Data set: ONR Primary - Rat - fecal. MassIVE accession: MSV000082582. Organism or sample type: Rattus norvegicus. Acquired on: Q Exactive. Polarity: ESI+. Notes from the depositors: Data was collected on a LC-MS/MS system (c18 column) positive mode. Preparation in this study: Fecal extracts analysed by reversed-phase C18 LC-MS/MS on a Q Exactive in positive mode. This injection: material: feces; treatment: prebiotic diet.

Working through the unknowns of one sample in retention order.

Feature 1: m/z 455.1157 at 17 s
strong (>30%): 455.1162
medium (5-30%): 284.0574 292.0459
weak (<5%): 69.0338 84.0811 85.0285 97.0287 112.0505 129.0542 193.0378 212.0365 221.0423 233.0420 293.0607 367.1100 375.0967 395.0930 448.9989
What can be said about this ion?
Fragments with one fitting formula: 112.0505 C4H6N3O+, 85.0285 C4H5O2+, 84.0811 C5H10N+. No formula scored well. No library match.

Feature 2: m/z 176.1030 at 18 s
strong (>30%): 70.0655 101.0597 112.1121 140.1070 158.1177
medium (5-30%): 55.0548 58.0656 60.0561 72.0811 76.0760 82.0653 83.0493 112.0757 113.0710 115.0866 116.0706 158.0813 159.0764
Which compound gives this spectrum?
Mass differences fit NH3 to 159.0764. Peaks explained: 101.0597 C5H9O2+, 76.0760 C3H10NO+, 70.0655 C4H8N+, 58.0656 C3H8N+. Likely formula C6H13N3O3 ([M+H]+, ion C6H14N3O3+). Confidence 0.92.
Candidates for C6H13N3O3 [M+H]+, with the chance of each: Citrulline, NC(=O)NCCCC(N)C(=O)O, p=0.29; 5-Guanidino-2-hydroxypentanoic acid, N=C(N)NCCCC(O)C(=O)O, p=0.11; other, p=0.60

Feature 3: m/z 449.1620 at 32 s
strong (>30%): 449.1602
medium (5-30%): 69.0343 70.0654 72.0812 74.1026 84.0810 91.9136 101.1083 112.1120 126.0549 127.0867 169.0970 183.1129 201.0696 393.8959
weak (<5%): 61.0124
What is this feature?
Peaks explained: 201.0696 C16H9+, 169.0970 C8H13N2O2+, 84.0810 C5H10N+, 72.0812 C4H10N+. Tentative composition C26H26ClN2O3+. Confidence 0.52.
Candidates for C26H25ClN2O3 [M+H]+, with the chance of each: CCN1CCC(Oc2ccc(-c3nc4ccc(Oc5ccc(Cl)cc5)cc4o3)cc2)CC1, p=0.10; Clc1ccc(Oc2ccc3nc(-c4ccc(OCCCN5CCCC5)cc4)oc3c2)cc1, p=0.08; Clc1ccc(Oc2ccc3nc(-c4cccc(OCCCN5CCCC5)c4)oc3c2)cc1, p=0.04; other, p=0.78

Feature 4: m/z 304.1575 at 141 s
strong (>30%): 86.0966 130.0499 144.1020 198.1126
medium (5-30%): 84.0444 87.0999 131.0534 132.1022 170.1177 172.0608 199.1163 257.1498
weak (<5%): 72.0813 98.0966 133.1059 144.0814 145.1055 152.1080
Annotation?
Fragments with one fitting formula: 144.1020 C7H14NO2+, 130.0499 C5H8NO3+, 86.0966 C5H12N+. Candidate ion formulas, none certain: C14H26NO4S+ (74% of fragment height). If right, neutral C14H25NO4S, [M+H]+. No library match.

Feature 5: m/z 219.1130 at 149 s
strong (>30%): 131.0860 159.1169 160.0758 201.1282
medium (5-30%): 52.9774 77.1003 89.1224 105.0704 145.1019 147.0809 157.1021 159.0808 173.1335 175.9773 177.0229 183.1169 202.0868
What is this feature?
Mass differences fit NH3 to 202.0868. Tentative composition C12H15N2O2+.

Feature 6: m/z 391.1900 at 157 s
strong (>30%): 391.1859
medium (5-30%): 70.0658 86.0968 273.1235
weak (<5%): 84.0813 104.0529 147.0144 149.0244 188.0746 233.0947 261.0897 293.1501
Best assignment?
Fragments with one fitting formula: 86.0968 C5H12N+, 84.0813 C5H10N+, 70.0658 C4H8N+. Candidate ion formulas, none certain: C17H31N2O6S+ (93% of fragment height). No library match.

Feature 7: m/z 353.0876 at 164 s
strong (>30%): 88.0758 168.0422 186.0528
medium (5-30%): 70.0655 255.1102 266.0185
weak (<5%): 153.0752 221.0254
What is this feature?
Likely metal adduct ion. Confidence 0.54.

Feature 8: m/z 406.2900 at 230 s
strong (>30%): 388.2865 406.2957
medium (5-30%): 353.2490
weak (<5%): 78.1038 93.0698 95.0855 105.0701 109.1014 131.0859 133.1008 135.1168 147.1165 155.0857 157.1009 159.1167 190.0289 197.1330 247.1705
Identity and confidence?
Fragments with one fitting formula: 159.1167 C12H15+, 131.0859 C10H11+, 93.0698 C7H9+. No formula scored well. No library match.

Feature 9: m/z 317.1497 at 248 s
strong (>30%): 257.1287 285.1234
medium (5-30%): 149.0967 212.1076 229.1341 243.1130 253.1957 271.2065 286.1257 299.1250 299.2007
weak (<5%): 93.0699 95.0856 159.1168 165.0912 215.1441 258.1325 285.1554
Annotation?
Mass differences fit CH4O to 285.1234, C2H4O2 to 257.1287. Likely formula C17H20N2O4 ([M+H]+, ion C17H21N2O4+). Confidence 0.82.

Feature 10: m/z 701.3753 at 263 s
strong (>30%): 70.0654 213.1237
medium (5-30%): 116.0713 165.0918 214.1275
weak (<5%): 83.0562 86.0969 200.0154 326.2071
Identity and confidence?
Fragments with one fitting formula: 165.0918 C10H13O2+, 116.0713 C5H10NO2+, 70.0654 C4H8N+. No formula scored well. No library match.

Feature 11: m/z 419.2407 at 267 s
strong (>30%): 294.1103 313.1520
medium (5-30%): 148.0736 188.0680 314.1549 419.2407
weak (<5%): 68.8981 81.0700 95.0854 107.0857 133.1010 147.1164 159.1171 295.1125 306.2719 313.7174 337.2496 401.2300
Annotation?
Tentative composition C22H36NaO6+. This scan alone may not settle the call.

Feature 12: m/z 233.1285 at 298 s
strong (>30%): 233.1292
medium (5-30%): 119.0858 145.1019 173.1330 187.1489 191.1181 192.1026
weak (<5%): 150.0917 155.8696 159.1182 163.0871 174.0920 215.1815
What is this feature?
Mass differences fit C2H2O to 191.1181. Tentative composition C13H17N2O2+. Confidence 0.73.

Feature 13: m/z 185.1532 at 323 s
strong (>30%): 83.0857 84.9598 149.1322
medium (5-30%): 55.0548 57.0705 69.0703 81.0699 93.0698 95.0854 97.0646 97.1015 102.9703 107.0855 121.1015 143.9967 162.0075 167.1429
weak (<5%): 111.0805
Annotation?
Mass differences fit H2O to 167.1429, 2 H2O to 149.1322. The ion is C11H21O2+. Confidence 1.00.

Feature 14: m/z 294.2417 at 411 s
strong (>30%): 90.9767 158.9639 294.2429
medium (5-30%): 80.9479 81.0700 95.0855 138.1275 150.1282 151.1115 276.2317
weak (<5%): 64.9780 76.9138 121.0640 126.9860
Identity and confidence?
Mass differences fit H2O to 276.2317. Tentative composition C18H32NO2+. This scan alone may not settle the call.
